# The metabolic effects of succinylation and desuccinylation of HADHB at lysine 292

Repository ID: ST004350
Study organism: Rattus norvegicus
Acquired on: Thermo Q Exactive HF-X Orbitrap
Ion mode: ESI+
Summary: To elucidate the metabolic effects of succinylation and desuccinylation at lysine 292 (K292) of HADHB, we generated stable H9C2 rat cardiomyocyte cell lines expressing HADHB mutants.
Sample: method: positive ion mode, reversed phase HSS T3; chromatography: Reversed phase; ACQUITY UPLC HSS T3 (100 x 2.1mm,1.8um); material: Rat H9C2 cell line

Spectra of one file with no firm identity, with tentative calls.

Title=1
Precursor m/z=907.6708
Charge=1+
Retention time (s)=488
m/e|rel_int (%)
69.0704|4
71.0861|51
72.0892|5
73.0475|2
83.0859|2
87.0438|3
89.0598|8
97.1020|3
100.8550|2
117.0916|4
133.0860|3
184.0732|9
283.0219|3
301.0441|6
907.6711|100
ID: By mass alone: 133.0860 C6H13O3+, 117.0916 C6H13O2+, 97.1020 C7H13+, 89.0598 C4H9O2+, 87.0438 C4H7O2+, 71.0861 C5H11+, 69.0704 C5H9+. Formula: undetermined. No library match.

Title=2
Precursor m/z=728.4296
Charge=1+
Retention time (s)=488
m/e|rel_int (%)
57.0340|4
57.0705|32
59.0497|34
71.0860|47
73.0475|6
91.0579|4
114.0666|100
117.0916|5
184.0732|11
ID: By mass alone: 117.0916 C6H13O2+, 71.0860 C5H11+, 59.0497 C3H7O+, 57.0705 C4H9+. Formula: undetermined. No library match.

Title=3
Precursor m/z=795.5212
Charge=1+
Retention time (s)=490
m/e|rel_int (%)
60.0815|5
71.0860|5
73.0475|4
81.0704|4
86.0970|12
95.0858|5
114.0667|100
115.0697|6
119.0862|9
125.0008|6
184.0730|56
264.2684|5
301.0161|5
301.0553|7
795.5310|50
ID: By mass alone: 119.0862 C9H11+, 95.0858 C7H11+, 86.0970 C5H12N+. Formula: undetermined. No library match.

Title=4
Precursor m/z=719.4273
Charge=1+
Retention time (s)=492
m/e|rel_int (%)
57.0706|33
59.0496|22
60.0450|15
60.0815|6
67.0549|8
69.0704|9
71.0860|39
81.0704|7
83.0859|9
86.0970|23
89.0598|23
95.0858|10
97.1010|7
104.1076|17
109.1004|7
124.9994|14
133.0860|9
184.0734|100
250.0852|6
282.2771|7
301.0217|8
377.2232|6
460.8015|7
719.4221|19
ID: By mass alone: 133.0860 C6H13O3+, 104.1076 C5H14NO+, 97.1010 C7H13+, 95.0858 C7H11+, 89.0598 C4H9O2+, 86.0970 C5H12N+, 83.0859 C6H11+, 81.0704 C6H9+, 71.0860 C5H11+, 69.0704 C5H9+, 67.0549 C5H7+, 60.0815 C3H10N+, 60.0450 C2H6NO+, 59.0496 C3H7O+, 57.0706 C4H9+. Formula: undetermined. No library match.

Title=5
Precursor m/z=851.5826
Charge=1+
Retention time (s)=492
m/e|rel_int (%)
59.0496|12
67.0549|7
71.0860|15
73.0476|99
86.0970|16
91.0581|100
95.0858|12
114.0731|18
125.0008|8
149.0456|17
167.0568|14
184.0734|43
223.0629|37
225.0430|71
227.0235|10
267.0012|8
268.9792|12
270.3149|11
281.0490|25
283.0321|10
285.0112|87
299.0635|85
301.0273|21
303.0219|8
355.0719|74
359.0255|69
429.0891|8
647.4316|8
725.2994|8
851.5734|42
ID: By mass alone: 95.0858 C7H11+, 86.0970 C5H12N+, 71.0860 C5H11+, 67.0549 C5H7+, 59.0496 C3H7O+. Formula: undetermined. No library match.

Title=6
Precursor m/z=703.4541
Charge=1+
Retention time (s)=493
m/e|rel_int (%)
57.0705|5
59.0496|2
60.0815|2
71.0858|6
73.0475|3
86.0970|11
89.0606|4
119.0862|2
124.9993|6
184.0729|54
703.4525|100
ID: By mass alone: 86.0970 C5H12N+, 71.0858 C5H11+, 57.0705 C4H9+. Formula: undetermined. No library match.

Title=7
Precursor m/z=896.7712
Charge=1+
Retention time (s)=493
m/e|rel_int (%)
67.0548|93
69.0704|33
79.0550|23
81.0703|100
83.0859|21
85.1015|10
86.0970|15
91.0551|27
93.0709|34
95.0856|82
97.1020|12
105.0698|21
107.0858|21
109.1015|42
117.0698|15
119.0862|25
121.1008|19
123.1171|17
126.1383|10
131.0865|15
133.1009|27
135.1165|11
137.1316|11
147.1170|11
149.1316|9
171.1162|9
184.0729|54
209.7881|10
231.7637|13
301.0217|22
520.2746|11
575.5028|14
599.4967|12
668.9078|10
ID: By mass alone: 171.1162 C13H15+, 147.1170 C11H15+, 135.1165 C10H15+, 133.1009 C10H13+, 123.1171 C9H15+, 121.1008 C9H13+, 119.0862 C9H11+, 117.0698 C9H9+, 109.1015 C8H13+, 107.0858 C8H11+, 105.0698 C8H9+, 97.1020 C7H13+, 95.0856 C7H11+, 91.0551 C7H7+, 86.0970 C5H12N+, 85.1015 C6H13+, 83.0859 C6H11+, 81.0703 C6H9+, 79.0550 C6H7+, 69.0704 C5H9+, 67.0548 C5H7+. Formula: undetermined. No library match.

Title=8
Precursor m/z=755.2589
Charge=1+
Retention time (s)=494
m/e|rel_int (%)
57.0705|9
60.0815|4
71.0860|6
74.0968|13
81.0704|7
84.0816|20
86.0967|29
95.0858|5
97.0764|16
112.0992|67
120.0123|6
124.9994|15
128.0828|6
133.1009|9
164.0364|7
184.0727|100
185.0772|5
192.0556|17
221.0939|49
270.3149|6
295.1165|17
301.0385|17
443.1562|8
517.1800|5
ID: By mass alone: 133.1009 C10H13+, 97.0764 C5H9N2+, 86.0967 C5H12N+, 84.0816 C5H10N+, 81.0704 C6H9+, 74.0968 C4H12N+, 71.0860 C5H11+, 57.0705 C4H9+. Formula candidates: C42H40N2NaO10+ (97% of fragment height). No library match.

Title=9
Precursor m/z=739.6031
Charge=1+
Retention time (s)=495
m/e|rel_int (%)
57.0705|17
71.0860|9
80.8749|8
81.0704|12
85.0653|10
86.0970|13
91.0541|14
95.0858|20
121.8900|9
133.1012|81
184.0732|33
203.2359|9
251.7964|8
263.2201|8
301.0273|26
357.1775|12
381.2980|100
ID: By mass alone: 133.1012 C10H13+, 95.0858 C7H11+, 91.0541 C7H7+, 86.0970 C5H12N+, 85.0653 C5H9O+, 81.0704 C6H9+, 71.0860 C5H11+, 57.0705 C4H9+. Formula: undetermined. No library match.

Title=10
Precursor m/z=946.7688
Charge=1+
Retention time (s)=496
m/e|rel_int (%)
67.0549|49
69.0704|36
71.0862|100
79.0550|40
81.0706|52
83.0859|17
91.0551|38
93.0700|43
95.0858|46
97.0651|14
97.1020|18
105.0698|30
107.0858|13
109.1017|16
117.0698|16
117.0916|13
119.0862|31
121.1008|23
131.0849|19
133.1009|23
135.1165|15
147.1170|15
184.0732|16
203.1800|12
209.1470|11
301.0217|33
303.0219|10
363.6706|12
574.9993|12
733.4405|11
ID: By mass alone: 147.1170 C11H15+, 135.1165 C10H15+, 133.1009 C10H13+, 131.0849 C10H11+, 121.1008 C9H13+, 119.0862 C9H11+, 117.0916 C6H13O2+, 117.0698 C9H9+, 109.1017 C8H13+, 107.0858 C8H11+, 105.0698 C8H9+, 97.1020 C7H13+, 97.0651 C6H9O+, 95.0858 C7H11+, 93.0700 C7H9+, 91.0551 C7H7+, 83.0859 C6H11+, 81.0706 C6H9+, 79.0550 C6H7+, 71.0862 C5H11+, 69.0704 C5H9+, 67.0549 C5H7+. Formula: undetermined. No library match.

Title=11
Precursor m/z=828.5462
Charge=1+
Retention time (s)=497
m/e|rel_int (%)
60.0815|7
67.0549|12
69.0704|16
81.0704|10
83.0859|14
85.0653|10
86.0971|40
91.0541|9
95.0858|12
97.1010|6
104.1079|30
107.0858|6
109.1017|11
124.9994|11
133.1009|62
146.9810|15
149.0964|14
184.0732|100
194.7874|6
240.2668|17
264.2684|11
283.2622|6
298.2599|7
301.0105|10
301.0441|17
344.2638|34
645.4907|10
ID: Best ion formula, uncertain: C46H80NNaO8P+. Class: Glycerophospholipids. Another ion of the same compound would help confirm this. (p = 0.87).
Peaks: m/z 60.0815 C3H10N+ | m/z 67.0549 C5H7+ | m/z 69.0704 C5H9+ | m/z 81.0704 C6H9+ | m/z 83.0859 C6H11+ | m/z 85.0653 C5H9O+ | m/z 86.0971 C5H12N+ | m/z 91.0541 C7H7+ | m/z 95.0858 C7H11+ | m/z 97.1010 C7H13+ | m/z 104.1079 C5H14NO+ | m/z 107.0858 C8H11+ | m/z 109.1017 C8H13+ | m/z 133.1009 C10H13+ | m/z 146.9810 C2H5NaO4P+ | m/z 149.0964 C10H13O+ | m/z 264.2684 C18H34N+ | m/z 283.2622 C18H35O2+ | m/z 301.0441 C10H15NaO7P+ | m/z 645.4907 C43H65O4+ (loss of C3H15NNaO4P)

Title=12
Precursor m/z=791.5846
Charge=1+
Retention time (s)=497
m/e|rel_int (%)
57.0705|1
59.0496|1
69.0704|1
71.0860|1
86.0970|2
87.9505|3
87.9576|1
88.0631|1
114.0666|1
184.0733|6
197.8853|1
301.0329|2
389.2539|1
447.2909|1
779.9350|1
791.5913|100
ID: By mass alone: 86.0970 C5H12N+, 71.0860 C5H11+, 69.0704 C5H9+, 59.0496 C3H7O+, 57.0705 C4H9+. Formula: undetermined. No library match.

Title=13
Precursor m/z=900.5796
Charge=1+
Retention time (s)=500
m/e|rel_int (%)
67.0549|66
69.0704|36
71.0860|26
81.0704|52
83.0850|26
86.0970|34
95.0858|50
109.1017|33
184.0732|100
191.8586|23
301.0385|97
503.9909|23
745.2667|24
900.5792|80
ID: By mass alone: 109.1017 C8H13+, 95.0858 C7H11+, 86.0970 C5H12N+, 83.0850 C6H11+, 81.0704 C6H9+, 71.0860 C5H11+, 69.0704 C5H9+, 67.0549 C5H7+. Formula: undetermined. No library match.

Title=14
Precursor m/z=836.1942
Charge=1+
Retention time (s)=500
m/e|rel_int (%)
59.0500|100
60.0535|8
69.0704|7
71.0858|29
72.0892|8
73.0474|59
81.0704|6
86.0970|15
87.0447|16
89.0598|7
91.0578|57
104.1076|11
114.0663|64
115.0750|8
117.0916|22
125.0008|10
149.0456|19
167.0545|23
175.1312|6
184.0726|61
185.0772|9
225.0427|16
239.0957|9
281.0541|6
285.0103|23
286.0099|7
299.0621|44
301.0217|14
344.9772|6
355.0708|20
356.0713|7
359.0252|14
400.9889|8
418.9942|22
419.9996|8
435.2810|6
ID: By mass alone: 117.0916 C6H13O2+, 114.0663 C4H8N3O+, 104.1076 C5H14NO+, 89.0598 C4H9O2+, 87.0447 C4H7O2+, 86.0970 C5H12N+, 81.0704 C6H9+, 71.0858 C5H11+, 69.0704 C5H9+. Formula: undetermined. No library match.

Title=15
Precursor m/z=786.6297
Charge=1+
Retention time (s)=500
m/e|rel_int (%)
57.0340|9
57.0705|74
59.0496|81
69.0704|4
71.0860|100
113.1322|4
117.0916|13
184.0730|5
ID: C41H88NO12+; most likely C41H84O12 as [M+NH4]+. No structure assigned. (p = 0.80).
Peaks: m/z 57.0340 C3H5O+ | m/z 57.0705 C4H9+ | m/z 59.0496 C3H7O+ | m/z 69.0704 C5H9+ | m/z 71.0860 C5H11+ | m/z 113.1322 C8H17+ | m/z 117.0916 C6H13O2+
Candidates for C41H84O12 [M+NH4]+, with the chance of each: CCCCCCCCOCC(C)OCC(C)OCC(C)OCC(C)OCC(C)OCC(C)OCC(C)OCC(C)OCC(C)OCC(C)OCC(C)O (in silico), p=0.15 | none of these, p=0.85
